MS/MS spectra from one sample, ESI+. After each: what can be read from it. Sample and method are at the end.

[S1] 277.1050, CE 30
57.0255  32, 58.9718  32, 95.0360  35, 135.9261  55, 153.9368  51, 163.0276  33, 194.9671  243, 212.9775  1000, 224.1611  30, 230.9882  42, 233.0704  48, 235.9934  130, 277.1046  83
Composition C10H22KO6+; not identified further. Another ion of the same compound would help confirm this. Some main peaks are unassigned, so the spectrum may be mixed.

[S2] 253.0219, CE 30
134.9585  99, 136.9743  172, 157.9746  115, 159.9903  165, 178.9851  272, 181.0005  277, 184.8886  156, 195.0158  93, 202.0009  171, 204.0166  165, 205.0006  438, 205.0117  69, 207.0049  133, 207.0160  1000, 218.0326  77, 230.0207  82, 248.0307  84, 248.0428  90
Likely inorganic or metal-containing ion. This scan alone may not settle the call.

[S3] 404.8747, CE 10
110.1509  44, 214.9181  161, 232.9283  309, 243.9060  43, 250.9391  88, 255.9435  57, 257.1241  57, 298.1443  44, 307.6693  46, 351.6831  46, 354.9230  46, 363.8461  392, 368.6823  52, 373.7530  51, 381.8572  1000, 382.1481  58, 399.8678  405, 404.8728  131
Likely inorganic or metal-containing ion.

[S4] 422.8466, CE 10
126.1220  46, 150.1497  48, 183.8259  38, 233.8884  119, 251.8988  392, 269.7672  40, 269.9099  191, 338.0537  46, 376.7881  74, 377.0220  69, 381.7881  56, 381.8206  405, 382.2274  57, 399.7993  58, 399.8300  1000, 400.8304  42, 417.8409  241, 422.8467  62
Likely inorganic or metal-containing ion.

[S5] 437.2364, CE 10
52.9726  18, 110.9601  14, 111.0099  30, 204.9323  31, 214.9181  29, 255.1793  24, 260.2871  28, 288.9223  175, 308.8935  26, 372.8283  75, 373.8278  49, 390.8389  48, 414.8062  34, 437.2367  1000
Tentative composition C18H38NaO10+. Another ion of the same compound would help confirm this.

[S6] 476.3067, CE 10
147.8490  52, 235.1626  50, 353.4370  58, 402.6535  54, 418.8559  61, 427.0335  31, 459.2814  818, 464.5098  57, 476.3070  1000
[M+NH4]+ of C20H42O11, probably decaethylene glycol, OCCOCCOCCOCCOCCOCCOCCOCCOCCOCCO. This scan alone may not settle the call.
Annotated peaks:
459.2814 C20H43O11+
476.3070 precursor
Structure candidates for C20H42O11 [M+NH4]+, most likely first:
decaethylene glycol, OCCOCCOCCOCCOCCOCCOCCOCCOCCOCCO (78%)
something else (22%)

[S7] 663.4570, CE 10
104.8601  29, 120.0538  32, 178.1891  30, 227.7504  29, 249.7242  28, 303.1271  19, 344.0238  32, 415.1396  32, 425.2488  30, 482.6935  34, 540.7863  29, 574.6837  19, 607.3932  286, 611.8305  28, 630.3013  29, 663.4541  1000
Tentative composition C42H64O4P+. This scan alone may not settle the call.

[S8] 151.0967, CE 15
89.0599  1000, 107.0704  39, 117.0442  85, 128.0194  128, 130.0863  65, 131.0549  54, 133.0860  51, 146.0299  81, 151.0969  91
[M+H]+ of C6H14O4, probably Triethylene glycol, OCCOCCOCCO. Class: Organooxygen compounds.
Annotated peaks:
89.0599 C4H9O2+ (piece *CCOCCO)
133.0860 C6H13O3+
151.0969 precursor
Structure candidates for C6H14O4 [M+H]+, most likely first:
Triethylene glycol, OCCOCCOCCO (77%)
something else (23%)

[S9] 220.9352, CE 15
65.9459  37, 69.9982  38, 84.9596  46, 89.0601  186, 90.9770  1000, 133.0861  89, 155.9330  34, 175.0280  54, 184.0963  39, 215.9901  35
Likely inorganic or metal-containing ion. This scan alone may not settle the call.

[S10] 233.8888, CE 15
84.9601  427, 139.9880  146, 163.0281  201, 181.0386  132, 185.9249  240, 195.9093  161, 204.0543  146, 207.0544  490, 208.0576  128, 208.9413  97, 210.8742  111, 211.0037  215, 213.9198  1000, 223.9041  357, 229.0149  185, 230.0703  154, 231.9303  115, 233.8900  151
Likely inorganic or metal-containing ion.

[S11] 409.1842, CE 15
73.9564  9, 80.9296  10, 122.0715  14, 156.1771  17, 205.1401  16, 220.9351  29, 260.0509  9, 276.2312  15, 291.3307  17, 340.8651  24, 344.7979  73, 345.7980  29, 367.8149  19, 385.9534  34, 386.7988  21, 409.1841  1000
Tentative composition C16H34KO9+. Another ion of the same compound would help confirm this.

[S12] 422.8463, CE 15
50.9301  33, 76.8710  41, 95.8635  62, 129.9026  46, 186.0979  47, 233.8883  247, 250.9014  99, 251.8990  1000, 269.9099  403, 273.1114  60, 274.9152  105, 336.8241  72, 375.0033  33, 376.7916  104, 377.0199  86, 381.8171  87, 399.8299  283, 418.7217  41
Likely inorganic or metal-containing ion.

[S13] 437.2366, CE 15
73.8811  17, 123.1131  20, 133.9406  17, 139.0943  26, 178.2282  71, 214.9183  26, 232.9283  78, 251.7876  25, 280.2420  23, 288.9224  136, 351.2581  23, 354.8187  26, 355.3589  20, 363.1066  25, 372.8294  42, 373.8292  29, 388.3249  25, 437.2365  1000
Tentative composition C18H38NaO10+. Another ion of the same compound would help confirm this.

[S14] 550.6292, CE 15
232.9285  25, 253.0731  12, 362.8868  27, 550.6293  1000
Tentative composition C38H80N+.

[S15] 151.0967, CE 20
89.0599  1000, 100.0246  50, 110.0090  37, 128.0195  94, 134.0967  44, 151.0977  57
[M+H]+ of C6H14O4, probably Triethylene glycol, OCCOCCOCCO. Class: Organooxygen compounds.
Annotated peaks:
89.0599 C4H9O2+ (piece *CCOCCO)
151.0977 precursor
Structure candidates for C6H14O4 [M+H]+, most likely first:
Triethylene glycol, OCCOCCOCCO (79%)
something else (21%)

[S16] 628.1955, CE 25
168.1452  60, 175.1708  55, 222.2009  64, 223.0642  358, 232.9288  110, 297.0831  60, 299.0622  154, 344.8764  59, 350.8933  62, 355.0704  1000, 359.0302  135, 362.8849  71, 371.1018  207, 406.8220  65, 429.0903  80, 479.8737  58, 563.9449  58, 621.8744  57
Likely siloxane background ion.

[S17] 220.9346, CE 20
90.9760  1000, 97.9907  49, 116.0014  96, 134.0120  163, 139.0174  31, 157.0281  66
Likely inorganic or metal-containing ion. This scan alone may not settle the call.

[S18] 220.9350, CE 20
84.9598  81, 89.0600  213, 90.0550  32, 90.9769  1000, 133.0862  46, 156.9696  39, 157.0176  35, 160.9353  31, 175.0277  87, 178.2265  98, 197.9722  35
Likely inorganic or metal-containing ion. This scan alone may not settle the call.

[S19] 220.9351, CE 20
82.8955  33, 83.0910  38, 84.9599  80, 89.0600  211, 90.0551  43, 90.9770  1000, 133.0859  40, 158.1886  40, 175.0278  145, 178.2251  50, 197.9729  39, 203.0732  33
Likely inorganic or metal-containing ion. This scan alone may not settle the call.

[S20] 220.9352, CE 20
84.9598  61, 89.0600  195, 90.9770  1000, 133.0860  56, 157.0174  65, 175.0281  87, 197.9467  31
Likely inorganic or metal-containing ion. This scan alone may not settle the call.

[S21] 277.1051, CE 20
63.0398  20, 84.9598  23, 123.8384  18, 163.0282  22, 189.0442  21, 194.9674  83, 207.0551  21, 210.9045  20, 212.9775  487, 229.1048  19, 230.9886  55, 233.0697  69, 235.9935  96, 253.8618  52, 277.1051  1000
Composition C10H22KO6+; not identified further. Another ion of the same compound would help confirm this.

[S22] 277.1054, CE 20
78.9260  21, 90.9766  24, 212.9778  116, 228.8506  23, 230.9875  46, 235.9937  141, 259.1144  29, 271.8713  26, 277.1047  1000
Tentative composition C10H22KO6+. Another ion of the same compound would help confirm this.

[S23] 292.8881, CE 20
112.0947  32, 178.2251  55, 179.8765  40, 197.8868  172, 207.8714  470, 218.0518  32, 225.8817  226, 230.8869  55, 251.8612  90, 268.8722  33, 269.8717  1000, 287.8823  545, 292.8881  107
Likely inorganic or metal-containing ion.

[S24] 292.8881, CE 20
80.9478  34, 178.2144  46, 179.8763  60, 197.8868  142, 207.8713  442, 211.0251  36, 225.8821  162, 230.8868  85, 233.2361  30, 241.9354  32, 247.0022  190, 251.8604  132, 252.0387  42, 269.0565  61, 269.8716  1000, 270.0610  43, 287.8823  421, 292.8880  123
Likely inorganic or metal-containing ion.

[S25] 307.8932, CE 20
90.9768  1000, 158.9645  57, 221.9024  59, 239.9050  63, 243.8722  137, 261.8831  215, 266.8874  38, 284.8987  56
Likely inorganic or metal-containing ion.

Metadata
Source given for the study: Homo sapiens
Project: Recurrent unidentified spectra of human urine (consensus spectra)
